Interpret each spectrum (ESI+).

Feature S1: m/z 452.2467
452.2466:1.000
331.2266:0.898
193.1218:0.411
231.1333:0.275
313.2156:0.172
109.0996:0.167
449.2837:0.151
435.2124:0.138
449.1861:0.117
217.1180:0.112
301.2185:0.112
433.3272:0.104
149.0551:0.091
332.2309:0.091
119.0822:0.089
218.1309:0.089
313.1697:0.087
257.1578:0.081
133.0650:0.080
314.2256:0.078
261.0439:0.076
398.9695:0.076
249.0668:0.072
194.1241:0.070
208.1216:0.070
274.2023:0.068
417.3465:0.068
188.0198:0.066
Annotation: Ion formula probably C24H38NO5S+. Retention 4.4 min.
Assigned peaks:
- m/z 133.0650 C9H9O+
- m/z 193.1218 C12H17O2+
- m/z 301.2185 C17H33O2S+
- m/z 313.2156 C21H29O2+
- m/z 331.2266 C21H31O3+
- m/z 452.2466 C24H38NO5S+ (precursor)

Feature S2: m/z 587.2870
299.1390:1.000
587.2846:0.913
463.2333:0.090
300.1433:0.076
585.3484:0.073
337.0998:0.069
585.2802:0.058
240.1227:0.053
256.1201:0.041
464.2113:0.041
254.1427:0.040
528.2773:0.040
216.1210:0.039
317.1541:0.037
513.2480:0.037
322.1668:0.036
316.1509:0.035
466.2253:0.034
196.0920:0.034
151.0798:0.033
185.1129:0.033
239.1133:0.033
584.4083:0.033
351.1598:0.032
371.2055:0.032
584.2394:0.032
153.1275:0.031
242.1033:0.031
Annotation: Ion formula probably C33H39N4O6+. Class: Tetrapyrroles and derivatives. Retention 4.5 min.
Assigned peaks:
- m/z 240.1227 C12H18NO4+
- m/z 299.1390 C17H19N2O3+
- m/z 463.2333 C26H31N4O4+

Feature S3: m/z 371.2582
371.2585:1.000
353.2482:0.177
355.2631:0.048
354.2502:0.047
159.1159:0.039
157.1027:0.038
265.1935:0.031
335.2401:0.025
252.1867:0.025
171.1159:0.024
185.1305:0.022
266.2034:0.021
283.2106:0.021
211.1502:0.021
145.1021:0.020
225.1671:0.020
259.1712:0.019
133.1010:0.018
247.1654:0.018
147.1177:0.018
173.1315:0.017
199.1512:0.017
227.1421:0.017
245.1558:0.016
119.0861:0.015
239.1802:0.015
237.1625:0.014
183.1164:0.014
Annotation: Ion formula C24H35O3+; adduct and structure open. Retention 4.5 min.

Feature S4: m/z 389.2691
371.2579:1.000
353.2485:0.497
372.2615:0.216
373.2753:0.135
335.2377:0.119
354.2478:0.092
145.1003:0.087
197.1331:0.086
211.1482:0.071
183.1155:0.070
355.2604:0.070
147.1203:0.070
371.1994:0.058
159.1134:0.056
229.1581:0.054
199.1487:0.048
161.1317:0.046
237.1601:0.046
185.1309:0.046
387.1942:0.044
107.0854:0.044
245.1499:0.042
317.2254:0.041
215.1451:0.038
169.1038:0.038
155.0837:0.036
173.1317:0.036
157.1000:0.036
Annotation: C24H37O4+; most likely C24H36O4 as [M+H]+. No structure assigned. A better scan would help confirm this. Retention 4.5 min.
Candidates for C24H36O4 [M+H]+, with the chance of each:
- 3beta-Hydroxy-11-oxo-5beta-chol-8-en-24-oic Acid, CC(CCC(=O)O)C1CCC2C3=C(C(=O)CC21C)C1(C)CCC(O)CC1CC3: 9%
- 3,12-Diketocholanic acid, CC(CCC(=O)O)C1CCC2C3CCC4CC(=O)CCC4(C)C3CC(=O)C12C: 9%
- 3alpha-Hydroxy-15-oxo-5beta-chol-8-en-24-oic Acid, CC(CCC(=O)O)C1CC(=O)C2C3=C(CCC21C)C1(C)CCC(O)CC1CC3: 6%
- 3beta-Hydroxy-7-oxochol-5-en-24-oic Acid, CC(CCC(=O)O)C1CCC2C3C(=O)C=C4CC(O)CCC4(C)C3CCC12C: 4%
- 7alpha-hydroxy-3-oxochol-4-en-24-oate, CC(CCC(=O)O)C1CCC2C3C(O)CC4=CC(=O)CCC4(C)C3CCC12C: 3%
- other: 69%
Assigned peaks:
- m/z 107.0854 C8H11+
- m/z 145.1003 C11H13+
- m/z 161.1317 C12H17+
- m/z 183.1155 C14H15+
- m/z 211.1482 C16H19+
- m/z 229.1581 C16H21O+
- m/z 317.2254 C24H29+
- m/z 371.2579 C24H35O3+

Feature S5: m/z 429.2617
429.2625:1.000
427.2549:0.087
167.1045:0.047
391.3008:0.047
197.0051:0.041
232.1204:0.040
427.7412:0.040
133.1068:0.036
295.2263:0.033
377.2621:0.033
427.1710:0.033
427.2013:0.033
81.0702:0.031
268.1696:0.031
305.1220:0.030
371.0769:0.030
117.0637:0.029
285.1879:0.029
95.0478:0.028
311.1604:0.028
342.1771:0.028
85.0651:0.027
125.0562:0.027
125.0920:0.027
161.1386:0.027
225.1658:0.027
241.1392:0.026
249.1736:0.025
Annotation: Ion formula C24H38NaO5+; adduct and structure open. Another ion of the same compound would help confirm this. Retention 4.5 min.

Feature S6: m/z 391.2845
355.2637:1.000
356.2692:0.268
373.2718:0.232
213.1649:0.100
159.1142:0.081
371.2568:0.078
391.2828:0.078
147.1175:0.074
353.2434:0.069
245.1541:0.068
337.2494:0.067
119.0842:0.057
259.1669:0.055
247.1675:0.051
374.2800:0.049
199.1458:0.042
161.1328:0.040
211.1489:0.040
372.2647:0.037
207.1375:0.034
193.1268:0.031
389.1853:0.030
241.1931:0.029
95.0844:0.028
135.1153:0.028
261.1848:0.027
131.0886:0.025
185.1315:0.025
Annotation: Likely cholic acid, CC(CCC(=O)O)C1CCC2C3C(O)CC4CC(O)CCC4(C)C3CC(O)C12C or a close isomer (C24H40O5, [M+H-H2O]+). Retention 4.5 min.
Candidates, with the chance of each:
- cholic acid, CC(CCC(=O)O)C1CCC2C3C(O)CC4CC(O)CCC4(C)C3CC(O)C12C as [M+H-H2O]+: 36%
- CC(CCC(=O)O)C1CCC2C3CCC4CC(O)CCC4(C)C34OC4CC12C as [M+H]+: 4%
- 3beta-Hydroxy-11-oxo-5beta-cholan-24-oic Acid, CC(CCC(=O)O)C1CCC2C3CCC4CC(O)CCC4(C)C3C(=O)CC12C as [M+H]+: 4%
- CC(CCC(=O)O)C1CCC2C3C(O)CC4CC(O)CCC4(C)C3C(O)CC12C as [M+H-H2O]+: 4%
- 3alpha,12alpha,15alpha-Trihydroxy-5beta-cholan-24-oic Acid, CC(CCC(=O)O)C1CC(O)C2C3CCC4CC(O)CCC4(C)C3CC(O)C12C as [M+H-H2O]+: 4%
- other: 48%
Assigned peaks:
- m/z 161.1328 C12H17+
- m/z 355.2637 C24H35O2+
- m/z 373.2718 C24H37O3+
- m/z 391.2828 C24H39O4+ (precursor)

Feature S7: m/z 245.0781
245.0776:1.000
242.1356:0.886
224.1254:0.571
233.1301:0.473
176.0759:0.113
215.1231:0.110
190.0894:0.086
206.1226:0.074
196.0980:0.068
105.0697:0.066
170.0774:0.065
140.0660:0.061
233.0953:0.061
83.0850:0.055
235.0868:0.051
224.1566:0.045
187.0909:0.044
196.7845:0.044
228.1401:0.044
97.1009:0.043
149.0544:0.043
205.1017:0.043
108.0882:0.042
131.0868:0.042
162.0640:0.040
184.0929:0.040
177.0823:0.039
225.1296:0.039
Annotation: Ion formula probably C12H14NaO4+. A better scan would help confirm this. Some main peaks are unassigned, so the spectrum may be mixed. Retention 4.5 min.

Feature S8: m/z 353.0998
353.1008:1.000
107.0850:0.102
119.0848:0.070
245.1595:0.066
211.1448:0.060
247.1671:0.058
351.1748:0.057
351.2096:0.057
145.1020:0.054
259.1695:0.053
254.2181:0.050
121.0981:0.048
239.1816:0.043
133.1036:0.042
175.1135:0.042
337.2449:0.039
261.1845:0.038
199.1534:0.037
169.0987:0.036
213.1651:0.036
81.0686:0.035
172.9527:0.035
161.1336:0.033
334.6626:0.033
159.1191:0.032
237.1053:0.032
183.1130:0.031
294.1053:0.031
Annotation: By mass alone: 119.0848 C9H11+, 107.0850 C8H11+. Retention 4.5 min.

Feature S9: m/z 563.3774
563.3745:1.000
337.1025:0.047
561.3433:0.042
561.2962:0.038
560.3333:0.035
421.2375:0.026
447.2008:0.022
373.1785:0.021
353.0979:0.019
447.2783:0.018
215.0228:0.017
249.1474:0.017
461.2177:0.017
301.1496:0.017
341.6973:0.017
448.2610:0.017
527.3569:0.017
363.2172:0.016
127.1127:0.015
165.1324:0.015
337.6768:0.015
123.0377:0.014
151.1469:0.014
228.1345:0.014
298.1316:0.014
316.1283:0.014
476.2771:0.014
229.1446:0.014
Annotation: Ion formula probably C27H56NaO10+. Another ion of the same compound would help confirm this. Retention 4.6 min.

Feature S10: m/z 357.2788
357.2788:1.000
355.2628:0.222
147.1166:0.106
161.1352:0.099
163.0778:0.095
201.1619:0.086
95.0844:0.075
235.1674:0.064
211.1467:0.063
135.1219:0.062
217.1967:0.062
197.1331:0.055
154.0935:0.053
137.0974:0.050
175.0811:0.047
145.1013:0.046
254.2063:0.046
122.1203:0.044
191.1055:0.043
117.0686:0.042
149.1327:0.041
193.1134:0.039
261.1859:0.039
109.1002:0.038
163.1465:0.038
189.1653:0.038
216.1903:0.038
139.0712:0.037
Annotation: Ion formula probably C24H37O2+. Retention 4.6 min.

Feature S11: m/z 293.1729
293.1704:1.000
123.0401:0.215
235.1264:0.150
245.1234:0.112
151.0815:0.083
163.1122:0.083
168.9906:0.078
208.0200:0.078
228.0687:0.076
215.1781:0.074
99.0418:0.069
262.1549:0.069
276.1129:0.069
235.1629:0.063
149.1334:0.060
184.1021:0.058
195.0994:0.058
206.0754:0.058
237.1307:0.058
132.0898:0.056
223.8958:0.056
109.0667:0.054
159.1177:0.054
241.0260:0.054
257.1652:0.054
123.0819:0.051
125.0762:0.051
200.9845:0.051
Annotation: Ion formula probably C15H26NaO4+. A better scan would help confirm this. Retention 4.6 min.

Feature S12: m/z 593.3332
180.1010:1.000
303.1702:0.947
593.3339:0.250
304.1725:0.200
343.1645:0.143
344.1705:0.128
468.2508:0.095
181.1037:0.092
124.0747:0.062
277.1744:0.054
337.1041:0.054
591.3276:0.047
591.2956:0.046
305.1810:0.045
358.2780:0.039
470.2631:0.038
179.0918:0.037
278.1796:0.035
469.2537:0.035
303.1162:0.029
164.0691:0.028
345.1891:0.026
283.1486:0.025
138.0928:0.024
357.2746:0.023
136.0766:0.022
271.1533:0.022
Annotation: [M+H]+ of C33H44N4O6; best candidate, uncertain: Urobilinogen, CCC1=C(C)C(Cc2[nH]c(Cc3[nH]c(CC4NC(=O)C(C)=C4CC)c(C)c3CCC(=O)O)c(CCC(=O)O)c2C)NC1=O. Class: Tetrapyrroles and derivatives. Retention 4.7 min.
Candidates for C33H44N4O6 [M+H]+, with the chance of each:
- Urobilinogen, CCC1=C(C)C(Cc2[nH]c(Cc3[nH]c(CC4NC(=O)C(C)=C4CC)c(C)c3CCC(=O)O)c(CCC(=O)O)c2C)NC1=O: 63%
- CCC1=C(C)C(Cc2[nH]c(Cc3[nH]c(CC4NC(=O)C(CC)=C4C)c(C)c3CCC(=O)O)c(CCC(=O)O)c2C)NC1=O: 6%
- other: 31%
Assigned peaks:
- m/z 124.0747 C7H10NO+
- m/z 180.1010 C10H14NO2+
- m/z 277.1744 C12H25N2O5+
- m/z 303.1702 C17H23N2O3+
- m/z 305.1810 C12H25N4O5+
- m/z 343.1645 C19H23N2O4+
- m/z 468.2508 C31H34NO3+
- m/z 593.3339 C33H45N4O6+ (precursor)

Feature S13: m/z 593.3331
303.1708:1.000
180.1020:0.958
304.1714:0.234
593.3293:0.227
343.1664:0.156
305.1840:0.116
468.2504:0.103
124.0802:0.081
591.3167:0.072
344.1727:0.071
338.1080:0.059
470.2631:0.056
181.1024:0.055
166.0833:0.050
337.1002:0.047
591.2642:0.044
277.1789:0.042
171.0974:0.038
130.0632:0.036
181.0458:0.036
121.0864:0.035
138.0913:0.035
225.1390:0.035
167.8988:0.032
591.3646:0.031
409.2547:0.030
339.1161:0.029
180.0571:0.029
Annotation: [M+H]+ of C33H44N4O6; best candidate, uncertain: Urobilinogen, CCC1=C(C)C(Cc2[nH]c(Cc3[nH]c(CC4NC(=O)C(C)=C4CC)c(C)c3CCC(=O)O)c(CCC(=O)O)c2C)NC1=O. Retention 4.7 min.
Candidates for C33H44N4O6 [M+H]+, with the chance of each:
- Urobilinogen, CCC1=C(C)C(Cc2[nH]c(Cc3[nH]c(CC4NC(=O)C(C)=C4CC)c(C)c3CCC(=O)O)c(CCC(=O)O)c2C)NC1=O: 62%
- CCC1=C(C)C(Cc2[nH]c(Cc3[nH]c(CC4NC(=O)C(CC)=C4C)c(C)c3CCC(=O)O)c(CCC(=O)O)c2C)NC1=O: 6%
- other: 32%
Assigned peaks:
- m/z 180.1020 C10H14NO2+
- m/z 277.1789 C17H25O3+
- m/z 303.1708 C17H23N2O3+
- m/z 305.1840 C17H25N2O3+
- m/z 343.1664 C22H21N3O+•
- m/z 468.2504 C31H34NO3+
- m/z 470.2631 C26H36N3O5+
- m/z 593.3293 C33H45N4O6+ (precursor)

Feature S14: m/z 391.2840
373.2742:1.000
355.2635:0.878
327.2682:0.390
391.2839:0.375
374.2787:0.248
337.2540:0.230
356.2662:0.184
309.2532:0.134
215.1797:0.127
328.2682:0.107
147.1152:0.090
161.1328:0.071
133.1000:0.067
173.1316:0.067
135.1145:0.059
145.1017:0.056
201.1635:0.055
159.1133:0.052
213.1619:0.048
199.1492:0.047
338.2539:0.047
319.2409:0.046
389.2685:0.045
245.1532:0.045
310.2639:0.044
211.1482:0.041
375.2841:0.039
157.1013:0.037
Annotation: Ion formula C24H39O4+; adduct and structure open. Class: Steroids and steroid derivatives. A better scan would help confirm this. Retention 4.8 min.
Assigned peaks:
- m/z 133.1000 C10H13+
- m/z 145.1017 C11H13+
- m/z 161.1328 C12H17+
- m/z 173.1316 C13H17+
- m/z 201.1635 C15H21+
- m/z 211.1482 C16H19+
- m/z 215.1797 C16H23+
- m/z 245.1532 C16H21O2+
- m/z 319.2409 C24H31+
- m/z 327.2682 C23H35O+
- m/z 355.2635 C24H35O2+
- m/z 373.2742 C24H37O3+
- m/z 391.2839 C24H39O4+ (precursor)

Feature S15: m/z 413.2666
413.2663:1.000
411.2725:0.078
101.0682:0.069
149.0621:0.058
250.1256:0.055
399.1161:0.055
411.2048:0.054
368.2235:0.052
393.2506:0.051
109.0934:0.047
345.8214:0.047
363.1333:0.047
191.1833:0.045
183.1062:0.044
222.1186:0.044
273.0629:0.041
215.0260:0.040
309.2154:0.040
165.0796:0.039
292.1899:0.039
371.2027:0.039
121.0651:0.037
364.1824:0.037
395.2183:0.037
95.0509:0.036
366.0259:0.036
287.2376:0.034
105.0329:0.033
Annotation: Ion formula probably C24H38NaO4+. A better scan would help confirm this. Retention 4.8 min.

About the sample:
Source: Homo sapiens
MS platform: maXis
Study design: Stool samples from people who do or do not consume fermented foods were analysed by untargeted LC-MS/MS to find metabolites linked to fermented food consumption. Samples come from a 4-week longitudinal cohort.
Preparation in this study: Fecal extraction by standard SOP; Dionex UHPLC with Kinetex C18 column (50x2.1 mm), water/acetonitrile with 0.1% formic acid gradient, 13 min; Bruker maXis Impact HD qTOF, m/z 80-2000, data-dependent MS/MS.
This injection: material: feces
Data set: Danone fermentation study
Repository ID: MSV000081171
